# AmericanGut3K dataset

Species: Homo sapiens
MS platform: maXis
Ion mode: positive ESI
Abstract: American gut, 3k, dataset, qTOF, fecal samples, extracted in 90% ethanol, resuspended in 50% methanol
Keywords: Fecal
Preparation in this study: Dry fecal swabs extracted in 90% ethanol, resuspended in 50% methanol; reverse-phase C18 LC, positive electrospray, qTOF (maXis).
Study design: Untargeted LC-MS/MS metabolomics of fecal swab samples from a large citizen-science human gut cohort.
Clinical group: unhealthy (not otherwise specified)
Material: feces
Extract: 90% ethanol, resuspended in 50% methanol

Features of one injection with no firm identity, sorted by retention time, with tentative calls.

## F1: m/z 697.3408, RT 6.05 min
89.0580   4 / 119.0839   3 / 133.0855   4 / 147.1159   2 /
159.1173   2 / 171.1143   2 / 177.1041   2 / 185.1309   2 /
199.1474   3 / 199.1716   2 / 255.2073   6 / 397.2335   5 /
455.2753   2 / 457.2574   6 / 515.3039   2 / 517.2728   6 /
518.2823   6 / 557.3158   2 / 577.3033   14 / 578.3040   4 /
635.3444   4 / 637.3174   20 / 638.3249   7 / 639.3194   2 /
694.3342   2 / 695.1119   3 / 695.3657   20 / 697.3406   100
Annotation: Best ion formula, uncertain: C33H54NaO14+. A better scan would help confirm this. Confidence 0.81.
Assigned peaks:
147.1159 C11H15+
159.1173 C12H15+
185.1309 C14H17+
199.1474 C15H19+
397.2335 C23H34NaO4+
455.2753 C26H40NaO5+
457.2574 C25H38NaO6+
515.3039 C23H47O12+
517.2728 C27H42NaO8+
518.2823 C27H43NaO8+•
557.3158 C25H49O13+
637.3174 C31H50NaO12+
697.3406 precursor

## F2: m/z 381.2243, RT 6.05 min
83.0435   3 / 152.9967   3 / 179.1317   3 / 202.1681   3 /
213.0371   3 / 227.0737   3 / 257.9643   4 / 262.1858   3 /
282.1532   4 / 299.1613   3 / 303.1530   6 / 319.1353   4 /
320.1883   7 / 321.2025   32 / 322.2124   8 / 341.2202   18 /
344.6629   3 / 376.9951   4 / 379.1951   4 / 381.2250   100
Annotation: Best ion formula, uncertain: C19H34NaO6+. A better scan would help confirm this.

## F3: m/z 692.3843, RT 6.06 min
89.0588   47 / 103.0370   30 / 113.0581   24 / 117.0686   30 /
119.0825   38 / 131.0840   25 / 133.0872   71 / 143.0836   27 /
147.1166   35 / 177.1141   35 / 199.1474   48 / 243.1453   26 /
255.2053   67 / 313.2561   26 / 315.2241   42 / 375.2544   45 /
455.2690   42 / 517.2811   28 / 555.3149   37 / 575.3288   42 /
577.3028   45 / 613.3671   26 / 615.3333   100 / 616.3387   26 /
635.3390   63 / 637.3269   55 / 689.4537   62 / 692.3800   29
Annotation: Best ion formula, uncertain: C33H58NO14+. A better scan would help confirm this. Confidence 0.78.
Assigned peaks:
89.0588 C4H9O2+
117.0686 C9H9+
147.1166 C11H15+
199.1474 C15H19+
517.2811 C22H45O13+
555.3149 C29H47O10+
577.3028 C31H45O10+
615.3333 C31H51O12+
637.3269 C29H51NO14+•
692.3800 precursor

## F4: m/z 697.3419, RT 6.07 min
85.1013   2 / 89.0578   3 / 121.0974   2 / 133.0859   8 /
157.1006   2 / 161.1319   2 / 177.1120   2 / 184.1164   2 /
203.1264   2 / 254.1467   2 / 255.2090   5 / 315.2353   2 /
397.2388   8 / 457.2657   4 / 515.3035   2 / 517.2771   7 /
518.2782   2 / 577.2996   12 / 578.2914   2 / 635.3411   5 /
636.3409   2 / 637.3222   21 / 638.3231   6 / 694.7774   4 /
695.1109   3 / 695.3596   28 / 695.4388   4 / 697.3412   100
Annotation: Best ion formula, uncertain: C33H54NaO14+. A better scan would help confirm this. Confidence 0.81.
Assigned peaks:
85.1013 C6H13+
157.1006 C12H13+
161.1319 C12H17+
203.1264 C10H19O4+
457.2657 C20H41O11+
515.3035 C23H47O12+
517.2771 C27H42NaO8+
635.3411 C32H52NaO11+
697.3412 precursor

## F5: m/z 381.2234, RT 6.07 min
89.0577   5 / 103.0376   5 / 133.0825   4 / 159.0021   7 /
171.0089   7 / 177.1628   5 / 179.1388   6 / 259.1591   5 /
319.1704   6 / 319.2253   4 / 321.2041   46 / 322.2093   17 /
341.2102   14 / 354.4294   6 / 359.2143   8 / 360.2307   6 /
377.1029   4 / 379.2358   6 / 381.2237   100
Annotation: Best ion formula, uncertain: C19H34NaO6+. A better scan would help confirm this.

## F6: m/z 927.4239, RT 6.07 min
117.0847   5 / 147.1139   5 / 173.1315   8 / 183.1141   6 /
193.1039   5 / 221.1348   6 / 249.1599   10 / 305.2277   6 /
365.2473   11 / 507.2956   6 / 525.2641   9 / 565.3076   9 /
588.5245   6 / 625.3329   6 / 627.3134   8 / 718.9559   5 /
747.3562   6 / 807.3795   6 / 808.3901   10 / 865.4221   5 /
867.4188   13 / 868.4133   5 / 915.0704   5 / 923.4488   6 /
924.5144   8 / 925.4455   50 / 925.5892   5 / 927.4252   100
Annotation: Precursor loses C6H12O6 to 747.3562. Small ions: 173.1315 C13H17+.

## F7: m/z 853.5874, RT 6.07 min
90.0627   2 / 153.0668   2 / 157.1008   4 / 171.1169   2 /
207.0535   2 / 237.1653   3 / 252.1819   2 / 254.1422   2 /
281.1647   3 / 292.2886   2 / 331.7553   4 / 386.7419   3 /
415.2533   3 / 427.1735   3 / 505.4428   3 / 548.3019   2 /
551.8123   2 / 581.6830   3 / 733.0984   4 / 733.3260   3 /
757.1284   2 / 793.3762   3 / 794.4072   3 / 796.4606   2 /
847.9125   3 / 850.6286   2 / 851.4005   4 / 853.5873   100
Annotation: Best ion formula, uncertain: C42H86NaO15+. This ion alone may not settle the call.

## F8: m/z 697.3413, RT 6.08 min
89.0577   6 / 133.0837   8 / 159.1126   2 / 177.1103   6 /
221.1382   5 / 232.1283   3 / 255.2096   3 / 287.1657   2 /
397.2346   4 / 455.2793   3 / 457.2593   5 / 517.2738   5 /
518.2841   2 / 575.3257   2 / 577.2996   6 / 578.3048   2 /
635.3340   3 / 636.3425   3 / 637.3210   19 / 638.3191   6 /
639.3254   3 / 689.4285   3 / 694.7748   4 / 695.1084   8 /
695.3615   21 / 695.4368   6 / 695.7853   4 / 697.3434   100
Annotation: Best ion formula, uncertain: C33H54NaO14+. A better scan would help confirm this.

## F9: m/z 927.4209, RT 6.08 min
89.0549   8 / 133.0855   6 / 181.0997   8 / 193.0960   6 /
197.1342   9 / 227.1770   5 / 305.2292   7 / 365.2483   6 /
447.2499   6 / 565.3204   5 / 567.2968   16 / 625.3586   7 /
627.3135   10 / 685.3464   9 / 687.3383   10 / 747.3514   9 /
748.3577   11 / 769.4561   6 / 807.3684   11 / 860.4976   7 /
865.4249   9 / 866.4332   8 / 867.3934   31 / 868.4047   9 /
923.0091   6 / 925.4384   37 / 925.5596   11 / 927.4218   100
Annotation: Not annotated.

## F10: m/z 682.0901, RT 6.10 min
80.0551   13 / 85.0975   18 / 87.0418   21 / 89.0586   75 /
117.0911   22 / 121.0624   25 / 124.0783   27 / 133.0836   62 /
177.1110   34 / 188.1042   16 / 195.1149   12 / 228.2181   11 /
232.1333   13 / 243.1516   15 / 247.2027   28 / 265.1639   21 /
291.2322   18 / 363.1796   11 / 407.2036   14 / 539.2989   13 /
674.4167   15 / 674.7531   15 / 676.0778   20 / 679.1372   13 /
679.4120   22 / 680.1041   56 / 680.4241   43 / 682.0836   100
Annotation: Small ions: 117.0911 C6H13O2+, 89.0586 C4H9O2+.

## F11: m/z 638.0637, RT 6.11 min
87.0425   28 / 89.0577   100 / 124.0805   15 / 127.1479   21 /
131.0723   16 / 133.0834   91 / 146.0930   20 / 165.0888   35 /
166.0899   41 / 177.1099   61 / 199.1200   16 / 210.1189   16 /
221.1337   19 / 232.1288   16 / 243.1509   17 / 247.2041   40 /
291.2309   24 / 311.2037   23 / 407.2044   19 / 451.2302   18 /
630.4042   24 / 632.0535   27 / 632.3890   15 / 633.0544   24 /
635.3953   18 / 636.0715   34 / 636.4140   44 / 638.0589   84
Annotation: Small ions: 127.1479 C9H19+.

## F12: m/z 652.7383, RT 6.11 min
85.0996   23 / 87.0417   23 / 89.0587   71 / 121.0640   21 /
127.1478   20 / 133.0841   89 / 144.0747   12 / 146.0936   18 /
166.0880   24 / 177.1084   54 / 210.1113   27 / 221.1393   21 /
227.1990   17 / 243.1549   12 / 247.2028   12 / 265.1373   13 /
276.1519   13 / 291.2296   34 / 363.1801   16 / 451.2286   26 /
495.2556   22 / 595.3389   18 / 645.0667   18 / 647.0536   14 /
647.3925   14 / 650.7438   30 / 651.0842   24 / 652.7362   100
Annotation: Small ions: 127.1478 C9H19+, 89.0587 C4H9O2+.

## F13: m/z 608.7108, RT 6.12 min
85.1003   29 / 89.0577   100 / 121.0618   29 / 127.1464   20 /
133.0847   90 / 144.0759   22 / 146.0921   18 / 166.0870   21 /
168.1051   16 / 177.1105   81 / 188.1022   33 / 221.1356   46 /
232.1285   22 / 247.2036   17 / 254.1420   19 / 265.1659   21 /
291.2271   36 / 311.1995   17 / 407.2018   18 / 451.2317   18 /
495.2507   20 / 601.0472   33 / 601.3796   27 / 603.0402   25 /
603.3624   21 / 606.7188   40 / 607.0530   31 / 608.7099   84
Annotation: Small ions: 166.0870 C9H12NO2+, 144.0759 C5H10N3O2+, 85.1003 C6H13+.

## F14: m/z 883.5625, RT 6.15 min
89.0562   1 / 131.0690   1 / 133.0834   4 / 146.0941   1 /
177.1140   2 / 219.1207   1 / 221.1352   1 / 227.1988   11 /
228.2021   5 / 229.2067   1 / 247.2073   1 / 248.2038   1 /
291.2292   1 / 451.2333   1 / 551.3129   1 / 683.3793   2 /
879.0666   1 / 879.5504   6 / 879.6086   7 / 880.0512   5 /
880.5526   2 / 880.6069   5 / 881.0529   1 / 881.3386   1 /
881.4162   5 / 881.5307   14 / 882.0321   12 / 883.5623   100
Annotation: Best ion formula, uncertain: C42H84NaO17+.

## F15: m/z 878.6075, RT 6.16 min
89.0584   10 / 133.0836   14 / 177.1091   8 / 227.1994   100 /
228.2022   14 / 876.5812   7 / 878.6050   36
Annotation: Best ion formula, uncertain: C42H88NO17+. This ion alone may not settle the call. Confidence 0.55.
Assigned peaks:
227.1994 C14H27O2+
878.6050 precursor
